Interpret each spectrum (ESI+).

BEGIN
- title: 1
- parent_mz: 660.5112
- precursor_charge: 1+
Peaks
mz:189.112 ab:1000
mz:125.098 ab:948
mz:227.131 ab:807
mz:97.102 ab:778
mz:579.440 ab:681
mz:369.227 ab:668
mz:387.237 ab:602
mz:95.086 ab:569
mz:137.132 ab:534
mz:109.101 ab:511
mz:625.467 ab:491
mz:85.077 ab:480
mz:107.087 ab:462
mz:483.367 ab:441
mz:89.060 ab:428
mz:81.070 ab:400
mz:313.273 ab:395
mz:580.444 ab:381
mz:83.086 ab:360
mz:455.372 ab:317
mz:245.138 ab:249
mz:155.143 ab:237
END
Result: Fragments with one fitting formula: 137.132 C10H17+, 109.101 C8H13+, 97.102 C7H13+, 95.086 C7H11+, 89.060 C4H9O2+, 85.077 C4H9N2+, 83.086 C6H11+, 81.070 C6H9+. Commonly read as 89.060 (polyethylene glycol unit), though other structures fit. Observed at 6.0 min.

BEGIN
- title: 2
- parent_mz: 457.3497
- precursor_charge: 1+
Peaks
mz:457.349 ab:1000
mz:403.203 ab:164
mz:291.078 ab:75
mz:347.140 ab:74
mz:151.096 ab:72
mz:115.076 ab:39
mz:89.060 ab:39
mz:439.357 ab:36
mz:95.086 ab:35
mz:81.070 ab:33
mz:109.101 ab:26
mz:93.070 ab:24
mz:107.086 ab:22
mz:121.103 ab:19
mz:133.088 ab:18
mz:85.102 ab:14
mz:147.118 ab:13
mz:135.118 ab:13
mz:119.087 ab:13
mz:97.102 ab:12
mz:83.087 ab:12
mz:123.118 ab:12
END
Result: Fragments with one fitting formula: 115.076 C6H11O2+, 109.101 C8H13+, 107.086 C8H11+, 97.102 C7H13+, 95.086 C7H11+, 93.070 C7H9+, 89.060 C4H9O2+, 81.070 C6H9+. Commonly read as 89.060 (polyethylene glycol unit), though other structures fit. Observed at 6.0 min.

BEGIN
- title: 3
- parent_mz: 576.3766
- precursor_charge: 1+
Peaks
mz:89.060 ab:1000 (C4H9O2+)
mz:479.394 ab:617 (C26H55O7+ loss of H3NO3S)
mz:133.086 ab:530 (C6H13O3+)
mz:480.397 ab:205
mz:283.175 ab:187 (C12H27O7+)
mz:177.112 ab:187 (C8H17O4+)
mz:85.102 ab:163 (C6H13+)
mz:285.278 ab:102 (C18H37O2+)
mz:496.421 ab:78
mz:97.102 ab:69 (C7H13+)
mz:90.063 ab:47
mz:83.086 ab:45 (C6H11+)
mz:227.128 ab:44 (C12H19O4+)
END
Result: [M+NH4]+ of C26H54O10S; a weak lead is CCCCCCCCCCCCCCOCCOCCOCCOCCOCCOCCOS(=O)(=O)O or something close to it. Likely class: Organic sulfuric acids and derivatives. Confidence 0.54. Observed at 6.0 min.
Ranked candidates for C26H54O10S [M+NH4]+: CCCCCCCCCCCCCCOCCOCCOCCOCCOCCOCCOS(=O)(=O)O: 0.54; none of these: 0.46

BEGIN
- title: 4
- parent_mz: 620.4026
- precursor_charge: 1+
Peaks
mz:89.060 ab:1000 (C4H9O2+)
mz:133.086 ab:592 (C6H13O3+)
mz:523.420 ab:406 (C28H59O8+ loss of H3NO3S)
mz:177.112 ab:213 (C8H17O4+)
mz:85.102 ab:188 (C6H13+)
mz:540.445 ab:149
mz:524.424 ab:146
mz:327.201 ab:135 (C14H31O8+)
mz:227.127 ab:99 (C12H19O4+)
mz:457.350 ab:99
mz:97.102 ab:98 (C7H13+)
mz:285.278 ab:73 (C18H37O2+)
mz:189.112 ab:69 (C9H17O4+)
mz:87.045 ab:69 (C4H7O2+)
mz:125.096 ab:69
mz:329.305 ab:63 (C20H41O3+)
mz:85.077 ab:57
mz:83.086 ab:56 (C6H11+)
mz:415.234 ab:55
mz:541.451 ab:55
mz:117.091 ab:54 (C6H13O2+)
mz:90.064 ab:46
END
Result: [M+NH4]+ of C28H58O11S; probably CCCCCCCCCCCCCCOCCOCCOCCOCCOCCOCCOCCOS(=O)(=O)O or a near isomer. Confidence 0.70. Observed at 6.0 min.
Ranked candidates for C28H58O11S [M+NH4]+: CCCCCCCCCCCCCCOCCOCCOCCOCCOCCOCCOCCOS(=O)(=O)O: 0.70; none of these: 0.30

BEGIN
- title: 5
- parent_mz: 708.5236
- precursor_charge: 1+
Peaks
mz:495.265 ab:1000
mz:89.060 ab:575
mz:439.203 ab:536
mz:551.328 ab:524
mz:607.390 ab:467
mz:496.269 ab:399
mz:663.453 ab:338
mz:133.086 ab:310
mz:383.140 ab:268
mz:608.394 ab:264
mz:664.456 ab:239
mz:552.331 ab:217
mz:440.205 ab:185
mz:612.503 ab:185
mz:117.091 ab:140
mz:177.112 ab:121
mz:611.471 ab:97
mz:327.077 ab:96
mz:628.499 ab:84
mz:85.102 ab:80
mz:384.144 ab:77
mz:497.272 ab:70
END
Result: Fragments with one fitting formula: 133.086 C6H13O3+, 117.091 C6H13O2+, 89.060 C4H9O2+, 85.102 C6H13+. Commonly read as 133.086 (polyethylene glycol unit), 89.060 (polyethylene glycol unit), though other structures fit. Observed at 6.1 min.

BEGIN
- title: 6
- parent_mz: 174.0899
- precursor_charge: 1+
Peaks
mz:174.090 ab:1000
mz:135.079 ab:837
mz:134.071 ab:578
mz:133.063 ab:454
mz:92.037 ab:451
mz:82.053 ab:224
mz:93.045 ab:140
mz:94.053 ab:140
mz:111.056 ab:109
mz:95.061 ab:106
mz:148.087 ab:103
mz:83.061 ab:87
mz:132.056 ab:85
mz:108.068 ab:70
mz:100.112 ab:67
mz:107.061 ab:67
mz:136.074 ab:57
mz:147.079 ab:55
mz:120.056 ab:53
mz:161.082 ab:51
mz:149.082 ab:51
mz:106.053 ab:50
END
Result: Fragments with one fitting formula: 134.071 C7H8N3+, 132.056 C7H6N3+, 120.056 C6H6N3+, 107.061 C6H7N2+, 95.061 C5H7N2+. Observed at 6.1 min.

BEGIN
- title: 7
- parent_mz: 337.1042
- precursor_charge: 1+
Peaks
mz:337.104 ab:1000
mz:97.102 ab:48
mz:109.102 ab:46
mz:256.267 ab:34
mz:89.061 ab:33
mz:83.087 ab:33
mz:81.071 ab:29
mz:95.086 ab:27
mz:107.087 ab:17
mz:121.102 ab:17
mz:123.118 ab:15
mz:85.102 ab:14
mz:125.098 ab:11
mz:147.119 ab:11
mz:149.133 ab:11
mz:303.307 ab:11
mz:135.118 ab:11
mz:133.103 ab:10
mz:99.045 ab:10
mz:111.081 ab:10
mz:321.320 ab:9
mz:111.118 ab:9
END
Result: Ion formula C18H18NaO5+; adduct and structure open. Another ion of the same compound would help confirm this. Observed at 6.1 min.

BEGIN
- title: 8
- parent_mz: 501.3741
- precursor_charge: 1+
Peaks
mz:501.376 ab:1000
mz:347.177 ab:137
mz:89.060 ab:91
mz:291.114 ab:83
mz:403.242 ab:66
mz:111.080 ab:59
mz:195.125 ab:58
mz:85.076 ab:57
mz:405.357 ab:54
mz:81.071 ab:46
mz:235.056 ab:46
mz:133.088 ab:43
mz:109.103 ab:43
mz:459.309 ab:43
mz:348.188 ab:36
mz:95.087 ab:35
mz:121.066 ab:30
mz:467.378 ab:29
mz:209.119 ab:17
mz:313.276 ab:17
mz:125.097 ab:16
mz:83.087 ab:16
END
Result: Fragments with one fitting formula: 111.080 C7H11O+, 89.060 C4H9O2+, 85.076 C4H9N2+. Commonly read as 89.060 (polyethylene glycol unit), though other structures fit. Observed at 6.1 min.

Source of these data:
Listed for the study as a whole: Homo sapiens, environmental samples
MS platform: Orbitrap (Q-Exactive)
Preparation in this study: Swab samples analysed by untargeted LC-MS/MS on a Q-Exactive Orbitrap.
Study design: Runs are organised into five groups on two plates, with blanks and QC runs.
Material: swab
MassIVE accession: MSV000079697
